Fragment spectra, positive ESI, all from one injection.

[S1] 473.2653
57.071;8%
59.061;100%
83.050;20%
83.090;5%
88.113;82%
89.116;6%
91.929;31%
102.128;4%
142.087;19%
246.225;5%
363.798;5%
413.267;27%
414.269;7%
Small ions: 88.113 C5H14N+, 59.061 C2H7N2+, 57.071 C4H9+. tR 5.4 min.

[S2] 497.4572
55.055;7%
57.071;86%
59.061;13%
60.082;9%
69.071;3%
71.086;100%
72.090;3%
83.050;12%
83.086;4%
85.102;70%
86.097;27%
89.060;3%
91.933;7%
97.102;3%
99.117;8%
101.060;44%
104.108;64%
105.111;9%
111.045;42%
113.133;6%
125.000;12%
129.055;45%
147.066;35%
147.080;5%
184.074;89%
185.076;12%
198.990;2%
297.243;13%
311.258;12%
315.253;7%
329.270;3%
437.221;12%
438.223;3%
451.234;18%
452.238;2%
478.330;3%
Small ions: 113.133 C8H17+, 104.108 C5H14NO+, 99.117 C7H15+, 86.097 C5H12N+, 85.102 C6H13+, 71.086 C5H11+, 60.082 C3H10N+, 59.061 C2H7N2+, 57.071 C4H9+, 55.055 C4H7+. tR 5.3 min.

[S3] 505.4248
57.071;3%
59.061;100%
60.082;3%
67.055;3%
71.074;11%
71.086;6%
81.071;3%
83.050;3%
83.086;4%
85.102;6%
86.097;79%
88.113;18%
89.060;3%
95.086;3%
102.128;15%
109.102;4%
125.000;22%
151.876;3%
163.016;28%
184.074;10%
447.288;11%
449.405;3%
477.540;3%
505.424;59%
Small ions: 102.128 C6H16N+, 88.113 C5H14N+, 86.097 C5H12N+, 85.102 C6H13+, 71.086 C5H11+, 59.061 C2H7N2+. tR 5.3 min.

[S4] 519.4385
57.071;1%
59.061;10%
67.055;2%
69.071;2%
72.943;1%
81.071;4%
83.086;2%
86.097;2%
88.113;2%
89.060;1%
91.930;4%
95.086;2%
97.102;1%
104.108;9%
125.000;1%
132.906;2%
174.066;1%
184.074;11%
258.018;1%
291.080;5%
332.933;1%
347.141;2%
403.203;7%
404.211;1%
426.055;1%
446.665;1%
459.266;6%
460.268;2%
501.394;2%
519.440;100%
Small ions: 104.108 C5H14NO+, 97.102 C7H13+, 95.086 C7H11+, 89.060 C4H9O2+, 88.113 C5H14N+, 86.097 C5H12N+, 83.086 C6H11+, 81.071 C6H9+, 69.071 C5H9+, 67.055 C5H7+, 59.061 C2H7N2+, 57.071 C4H9+. tR 5.3 min.

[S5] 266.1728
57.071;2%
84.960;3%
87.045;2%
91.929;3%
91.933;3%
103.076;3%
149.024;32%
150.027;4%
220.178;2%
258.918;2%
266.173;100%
Composition C13H25NNaO3+; not identified further. Another ion of the same compound would help confirm this. tR 5.3 min.

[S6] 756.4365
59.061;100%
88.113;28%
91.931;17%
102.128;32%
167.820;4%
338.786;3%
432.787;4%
Small ions: 102.128 C6H16N+, 88.113 C5H14N+, 59.061 C2H7N2+. tR 5.4 min.

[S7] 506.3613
57.071;6% = C4H9+
59.061;55%
71.074;7%
71.086;3% = C5H11+
81.071;3%
83.086;2%
86.097;74% = C5H12N+
87.100;3%
88.113;9% = C5H14N+
91.928;3%
95.086;3% = C7H11+
102.128;6% = C6H16N+
125.000;20% = C2H6O4P+
135.899;2%
163.016;25% = C5H8O4P+
184.074;8% = C5H15NO4P+
311.294;2%
447.290;10% = C23H44O6P+
506.362;100% = C26H53NO6P+ (precursor)
Ion formula probably C26H53NO6P+. Likely class: Glycerophospholipids. This scan alone may not settle the call. (p = 0.81). tR 5.3 min.

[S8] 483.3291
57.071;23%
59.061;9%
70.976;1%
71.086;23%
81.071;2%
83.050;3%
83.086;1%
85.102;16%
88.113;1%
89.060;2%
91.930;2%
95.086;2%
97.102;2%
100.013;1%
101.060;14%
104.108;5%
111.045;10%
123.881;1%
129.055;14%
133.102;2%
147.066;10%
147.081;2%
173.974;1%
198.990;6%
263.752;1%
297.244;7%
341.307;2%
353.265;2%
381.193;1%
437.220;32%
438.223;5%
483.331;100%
Small ions: 133.102 C10H13+, 104.108 C5H14NO+, 97.102 C7H13+, 95.086 C7H11+, 89.060 C4H9O2+, 85.102 C6H13+, 81.071 C6H9+, 71.086 C5H11+, 59.061 C2H7N2+, 57.071 C4H9+. tR 5.3 min.

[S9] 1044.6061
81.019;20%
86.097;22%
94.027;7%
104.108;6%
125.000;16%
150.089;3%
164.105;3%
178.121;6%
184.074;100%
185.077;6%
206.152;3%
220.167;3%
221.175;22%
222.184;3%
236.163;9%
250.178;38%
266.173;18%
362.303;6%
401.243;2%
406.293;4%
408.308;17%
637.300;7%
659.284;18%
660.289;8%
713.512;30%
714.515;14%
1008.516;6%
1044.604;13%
Small ions: 104.108 C5H14NO+, 86.097 C5H12N+. tR 5.3 min.

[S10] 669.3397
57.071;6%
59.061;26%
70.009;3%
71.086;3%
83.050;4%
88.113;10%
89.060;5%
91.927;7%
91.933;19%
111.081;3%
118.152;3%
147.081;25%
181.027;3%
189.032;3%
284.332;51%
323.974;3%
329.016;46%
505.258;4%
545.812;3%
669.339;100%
Small ions: 89.060 C4H9O2+, 88.113 C5H14N+, 71.086 C5H11+, 59.061 C2H7N2+, 57.071 C4H9+. tR 5.3 min.

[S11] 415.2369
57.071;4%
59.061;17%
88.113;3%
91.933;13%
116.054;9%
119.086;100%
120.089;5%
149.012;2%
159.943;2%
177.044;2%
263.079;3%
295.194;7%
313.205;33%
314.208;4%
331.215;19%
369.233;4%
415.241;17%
Small ions: 119.086 C9H11+, 59.061 C2H7N2+. Tentative formulas, best first: C19H35N4O4S+ (score 0.09, explains 84%). tR 5.2 min.

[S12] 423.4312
58.066;19% = C3H8N+
81.071;5% = C6H9+
84.082;42% = C5H10N+
88.113;100% = C5H14N+
91.930;2%
123.117;20% = C9H15+
284.296;3%
350.343;3%
423.432;38% = C27H55N2O+ (precursor)
[M+H]+ of C27H54N2O; probably N-(2,2,6,6-tetramethylpiperidin-4-yl)octadecanamide, CCCCCCCCCCCCCCCCCC(=O)NC1CC(C)(C)NC(C)(C)C1 or a near isomer. (p = 0.74). tR 5.3 min.
Candidates for C27H54N2O [M+H]+, with the chance of each: 0.74 N-(2,2,6,6-tetramethylpiperidin-4-yl)octadecanamide, CCCCCCCCCCCCCCCCCC(=O)NC1CC(C)(C)NC(C)(C)C1; 0.26 not listed

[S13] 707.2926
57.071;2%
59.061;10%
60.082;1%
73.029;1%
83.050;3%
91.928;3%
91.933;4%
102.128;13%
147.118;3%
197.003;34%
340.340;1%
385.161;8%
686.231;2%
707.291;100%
Small ions: 147.118 C11H15+, 102.128 C6H16N+, 59.061 C2H7N2+, 57.071 C4H9+. tR 5.4 min.

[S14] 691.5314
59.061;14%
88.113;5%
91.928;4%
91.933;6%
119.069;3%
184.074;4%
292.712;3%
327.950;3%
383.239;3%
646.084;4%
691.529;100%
Small ions: 88.113 C5H14N+, 59.061 C2H7N2+. tR 5.3 min.

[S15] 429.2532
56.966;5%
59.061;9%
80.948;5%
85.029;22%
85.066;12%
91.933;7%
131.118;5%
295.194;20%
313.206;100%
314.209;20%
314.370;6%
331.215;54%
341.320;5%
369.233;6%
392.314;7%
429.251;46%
Small ions: 85.029 C4H5O2+, 59.061 C2H7N2+. tR 5.3 min.

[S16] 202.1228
102.092;1%
145.089;1%
173.084;1%
174.092;45% = C11H12NO+
175.095;4%
202.123;100% = C13H16NO+ (precursor)
Tentatively 6-ethoxy-2,4-dimethylquinoline, CCOc1ccc2nc(C)cc(C)c2c1 (C13H15NO, [M+H]+). (p = 0.67). tR 5.4 min.
Candidates for C13H15NO [M+H]+, with the chance of each: 0.67 6-ethoxy-2,4-dimethylquinoline, CCOc1ccc2nc(C)cc(C)c2c1; 0.33 not listed

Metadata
Source: Homo sapiens
Mass spectrometer: Q-Exactive
Preparation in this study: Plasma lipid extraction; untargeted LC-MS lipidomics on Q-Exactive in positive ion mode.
Material: plasma
Method: positive mode LC-MS, Q-Exactive
Clinical group: early-stage lung cancer
Study: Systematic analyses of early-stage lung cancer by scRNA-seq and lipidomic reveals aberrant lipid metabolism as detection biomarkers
